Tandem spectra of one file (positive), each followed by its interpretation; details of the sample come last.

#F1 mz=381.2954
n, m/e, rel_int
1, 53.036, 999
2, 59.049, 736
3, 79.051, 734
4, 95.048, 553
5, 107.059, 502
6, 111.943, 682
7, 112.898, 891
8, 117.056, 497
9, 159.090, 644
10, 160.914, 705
Fragments with one fitting formula: 59.049 C3H7O+. Observed at 0.5 min.

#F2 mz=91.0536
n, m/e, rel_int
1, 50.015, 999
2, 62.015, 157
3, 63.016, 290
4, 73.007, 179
Ranked ion formulas (unconfirmed): C7H7+, score 0.64. Observed at 0.6 min.

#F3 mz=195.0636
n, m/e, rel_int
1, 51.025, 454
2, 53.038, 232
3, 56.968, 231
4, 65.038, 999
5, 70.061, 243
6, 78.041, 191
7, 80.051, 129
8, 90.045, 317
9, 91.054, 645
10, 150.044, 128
C10H11O4+; most likely C10H10O4 as [M+H]+. No structure assigned. A better scan would help confirm this. Observed at 0.7 min.
Fragment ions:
- 53.038 = C4H5+ (C6H6O4 lost)
- 65.038 = C5H5+ (C5H6O4 lost)
- 91.054 = C7H7+ (C3H4O4 lost)
Structure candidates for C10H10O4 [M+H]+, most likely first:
- Dimethyl terephthalate, COC(=O)c1ccc(C(=O)OC)cc1 14%
- other 86%

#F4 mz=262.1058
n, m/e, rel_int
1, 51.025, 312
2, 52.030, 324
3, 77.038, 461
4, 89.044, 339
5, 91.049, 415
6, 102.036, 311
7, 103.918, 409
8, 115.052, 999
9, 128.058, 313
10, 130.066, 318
Best ion formula, uncertain: C14H16NO4+. Much of the strong signal is not assigned to this ion. Observed at 0.7 min.

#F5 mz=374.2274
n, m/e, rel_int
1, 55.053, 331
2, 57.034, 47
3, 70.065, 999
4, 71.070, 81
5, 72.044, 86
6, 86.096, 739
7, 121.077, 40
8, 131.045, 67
Fragments with one fitting formula: 86.096 C5H12N+, 72.044 C3H6NO+, 70.065 C4H8N+, 55.053 C4H7+. Possible markers: 86.096 (leucine or isoleucine immonium), 70.065 (proline immonium). Ranked ion formulas (unconfirmed): C17H32N3O6+, score 0.14. Observed at 1.8 min.

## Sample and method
Organism or sample type: Antarctic bacteria
MS platform: Agilent QTOF
Sample metadata: medium: CGA; treatment: lipopolysaccharide (LPS)
Project: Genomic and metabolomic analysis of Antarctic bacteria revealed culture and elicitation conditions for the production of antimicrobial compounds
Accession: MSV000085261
